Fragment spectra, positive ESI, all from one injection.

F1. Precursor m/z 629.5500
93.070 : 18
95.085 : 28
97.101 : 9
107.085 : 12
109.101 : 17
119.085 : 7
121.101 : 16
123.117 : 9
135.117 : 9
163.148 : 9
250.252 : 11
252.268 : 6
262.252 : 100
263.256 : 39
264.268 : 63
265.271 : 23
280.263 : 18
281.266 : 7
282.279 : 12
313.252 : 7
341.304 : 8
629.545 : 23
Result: Best ion formula, uncertain: C41H73O4+. A better scan would help confirm this. Much of the strong signal is not assigned to this ion. Retention time: 54.9 min.

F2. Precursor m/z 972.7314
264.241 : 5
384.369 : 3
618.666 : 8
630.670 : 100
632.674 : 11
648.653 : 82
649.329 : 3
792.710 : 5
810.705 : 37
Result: Composition C54H102NO13+; not identified further. A better scan would help confirm this. Retention time: 55.5 min.

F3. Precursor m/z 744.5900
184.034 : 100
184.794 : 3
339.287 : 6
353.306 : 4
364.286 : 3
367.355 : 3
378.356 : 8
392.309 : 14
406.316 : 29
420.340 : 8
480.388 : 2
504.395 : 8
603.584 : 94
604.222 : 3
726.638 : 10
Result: Best ion formula, uncertain: C42H83NO7P+. A better scan would help confirm this. Retention time: 55.3 min.

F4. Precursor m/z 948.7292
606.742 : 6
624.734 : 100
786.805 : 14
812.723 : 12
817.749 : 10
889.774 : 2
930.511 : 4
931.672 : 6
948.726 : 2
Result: Best ion formula, uncertain: C52H102NO13+. A better scan would help confirm this. Retention time: 54.7 min.

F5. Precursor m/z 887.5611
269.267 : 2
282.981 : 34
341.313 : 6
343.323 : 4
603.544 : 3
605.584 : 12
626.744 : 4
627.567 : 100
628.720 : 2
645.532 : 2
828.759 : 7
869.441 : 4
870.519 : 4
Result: Likely formula C45H85O13P ([M+Na]+, ion C45H85NaO13P+). Likely class: Glycerophospholipids. A better scan would help confirm this. Retention time: 55.9 min.

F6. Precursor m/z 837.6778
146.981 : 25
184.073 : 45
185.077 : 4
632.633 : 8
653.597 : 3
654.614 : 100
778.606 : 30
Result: Probably SM 42:1;O2, C47H95N2O6P, as [M+Na]+. Retention time: 54.8 min.
Peak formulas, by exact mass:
- 778.606: C44H86NNaO6P+ (loss of C3H9N)
- 654.614: C42H81NNaO2+ (loss of C5H14NO4P)
- 146.981: C2H5NaO4P+

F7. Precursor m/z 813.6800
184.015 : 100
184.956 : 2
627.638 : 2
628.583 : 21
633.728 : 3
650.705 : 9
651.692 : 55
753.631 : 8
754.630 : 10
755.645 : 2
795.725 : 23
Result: Best ion formula, uncertain: C47H94N2O6P+. A better scan would help confirm this. Retention time: 55.7 min.
Peak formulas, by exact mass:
- 184.015: C7H7NO3P+

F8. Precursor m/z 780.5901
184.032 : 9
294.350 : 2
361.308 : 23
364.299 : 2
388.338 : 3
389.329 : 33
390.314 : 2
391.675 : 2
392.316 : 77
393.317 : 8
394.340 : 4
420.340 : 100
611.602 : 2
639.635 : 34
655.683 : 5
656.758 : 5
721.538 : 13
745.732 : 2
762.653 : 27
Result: Best ion formula, uncertain: C45H83NO7P+. A better scan would help confirm this. Retention time: 55.5 min.

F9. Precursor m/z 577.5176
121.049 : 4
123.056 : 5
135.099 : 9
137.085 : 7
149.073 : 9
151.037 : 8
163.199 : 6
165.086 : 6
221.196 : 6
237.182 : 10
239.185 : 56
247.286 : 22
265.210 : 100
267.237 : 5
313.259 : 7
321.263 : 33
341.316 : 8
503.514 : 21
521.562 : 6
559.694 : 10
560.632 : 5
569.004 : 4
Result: Best ion formula, uncertain: C37H69O4+. A better scan would help confirm this. Much of the strong signal is not assigned to this ion. Retention time: 56.1 min.

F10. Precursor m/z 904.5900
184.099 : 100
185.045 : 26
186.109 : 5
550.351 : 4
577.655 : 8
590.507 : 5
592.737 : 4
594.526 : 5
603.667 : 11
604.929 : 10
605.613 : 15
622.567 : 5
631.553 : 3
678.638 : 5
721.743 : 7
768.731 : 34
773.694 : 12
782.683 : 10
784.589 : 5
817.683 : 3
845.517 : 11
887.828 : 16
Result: Best ion formula, uncertain: C47H87NO13P+. A better scan would help confirm this. Much of the strong signal is not assigned to this ion. Retention time: 56.2 min.

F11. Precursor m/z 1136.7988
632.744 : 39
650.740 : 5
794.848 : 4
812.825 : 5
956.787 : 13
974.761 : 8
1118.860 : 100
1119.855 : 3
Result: Best ion formula, uncertain: C60H114NO18+. A better scan would help confirm this. Much of the strong signal is not assigned to this ion. Retention time: 55.7 min.

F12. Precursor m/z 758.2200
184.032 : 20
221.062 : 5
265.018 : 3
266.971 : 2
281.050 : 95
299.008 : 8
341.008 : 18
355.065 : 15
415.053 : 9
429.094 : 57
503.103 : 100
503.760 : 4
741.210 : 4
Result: Reads as siloxane background ion. A better scan would help confirm this. Retention time: 55.4 min.

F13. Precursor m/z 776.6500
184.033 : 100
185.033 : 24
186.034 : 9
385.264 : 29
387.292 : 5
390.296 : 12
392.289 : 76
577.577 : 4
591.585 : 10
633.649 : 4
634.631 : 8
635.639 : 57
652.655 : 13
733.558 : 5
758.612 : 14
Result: Best ion formula, uncertain: C44H91NO7P+. A better scan would help confirm this. Retention time: 54.7 min.

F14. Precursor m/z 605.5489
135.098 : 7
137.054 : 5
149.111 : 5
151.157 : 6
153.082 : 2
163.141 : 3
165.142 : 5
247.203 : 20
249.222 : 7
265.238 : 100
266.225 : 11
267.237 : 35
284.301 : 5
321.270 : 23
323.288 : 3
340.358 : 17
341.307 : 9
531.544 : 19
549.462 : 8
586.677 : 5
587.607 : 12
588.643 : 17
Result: Composition C39H73O4+; not identified further. A better scan would help confirm this. Retention time: 56.1 min.

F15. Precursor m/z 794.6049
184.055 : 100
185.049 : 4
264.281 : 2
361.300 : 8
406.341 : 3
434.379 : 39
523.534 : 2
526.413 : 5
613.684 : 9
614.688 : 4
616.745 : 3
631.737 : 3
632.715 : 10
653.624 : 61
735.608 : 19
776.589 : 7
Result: Best ion formula, uncertain: C46H85NO7P+. A better scan would help confirm this. Retention time: 55.4 min.

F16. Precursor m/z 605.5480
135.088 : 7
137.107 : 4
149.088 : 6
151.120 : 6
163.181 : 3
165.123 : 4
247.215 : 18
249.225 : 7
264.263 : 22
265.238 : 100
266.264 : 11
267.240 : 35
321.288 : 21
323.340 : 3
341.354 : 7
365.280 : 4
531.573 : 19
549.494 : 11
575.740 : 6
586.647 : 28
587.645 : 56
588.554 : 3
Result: Composition C39H73O4+; not identified further. A better scan would help confirm this. Much of the strong signal is not assigned to this ion. Retention time: 55.0 min.

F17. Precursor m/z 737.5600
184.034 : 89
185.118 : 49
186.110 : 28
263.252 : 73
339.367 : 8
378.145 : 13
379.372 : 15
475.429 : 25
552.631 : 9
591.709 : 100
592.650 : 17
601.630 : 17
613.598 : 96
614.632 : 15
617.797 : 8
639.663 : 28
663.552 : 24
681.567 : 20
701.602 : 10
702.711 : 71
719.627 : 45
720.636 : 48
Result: Best ion formula, uncertain: C42H78N2O6P+. A better scan would help confirm this. Much of the strong signal is not assigned to this ion. Retention time: 56.1 min.

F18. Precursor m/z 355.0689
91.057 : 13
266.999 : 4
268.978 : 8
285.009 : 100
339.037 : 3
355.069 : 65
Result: Reads as siloxane background ion. Retention time: 55.3 min.

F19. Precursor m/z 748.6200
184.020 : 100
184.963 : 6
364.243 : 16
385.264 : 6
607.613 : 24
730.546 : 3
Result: Best ion formula, uncertain: C42H87NO7P+. A better scan would help confirm this. Much of the strong signal is not assigned to this ion. Retention time: 55.7 min.

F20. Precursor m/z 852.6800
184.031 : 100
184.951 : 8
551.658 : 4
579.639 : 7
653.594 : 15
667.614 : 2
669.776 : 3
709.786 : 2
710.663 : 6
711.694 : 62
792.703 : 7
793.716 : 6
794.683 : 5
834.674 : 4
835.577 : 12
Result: Best ion formula, uncertain: C50H95NO7P+. A better scan would help confirm this. Retention time: 55.6 min.

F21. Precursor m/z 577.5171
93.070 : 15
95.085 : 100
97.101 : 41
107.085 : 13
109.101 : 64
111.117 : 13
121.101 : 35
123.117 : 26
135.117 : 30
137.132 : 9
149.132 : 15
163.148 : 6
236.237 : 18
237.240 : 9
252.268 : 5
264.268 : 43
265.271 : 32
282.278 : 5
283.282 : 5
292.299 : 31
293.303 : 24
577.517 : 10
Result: Best ion formula, uncertain: C37H69O4+. Retention time: 55.0 min.
Peak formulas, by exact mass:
- 577.517: precursor
- 163.148: C12H19+
- 149.132: C11H17+
- 137.132: C10H17+
- 135.117: C10H15+
- 123.117: C9H15+
- 121.101: C9H13+
- 111.117: C8H15+
- 109.101: C8H13+
- 107.085: C8H11+
- 97.101: C7H13+
- 95.085: C7H11+
- 93.070: C7H9+

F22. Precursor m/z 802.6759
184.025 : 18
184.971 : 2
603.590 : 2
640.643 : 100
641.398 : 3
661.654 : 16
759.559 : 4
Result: Best ion formula, uncertain: C46H92NO9+. A better scan would help confirm this. Retention time: 55.1 min.

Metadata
Organism: Homo sapiens
Acquired on: LTQ Orbitrap Velos
Preparation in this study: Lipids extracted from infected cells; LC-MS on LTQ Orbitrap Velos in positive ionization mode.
This injection: method: lipidomics, positive ionization, LTQ Orbitrap Velos; material: cells; time: 48 h post-infection; treatment: mock infection; strain: 2B4; dose: MOI 5
Data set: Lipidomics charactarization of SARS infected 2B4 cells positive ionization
Keywords: proteomics
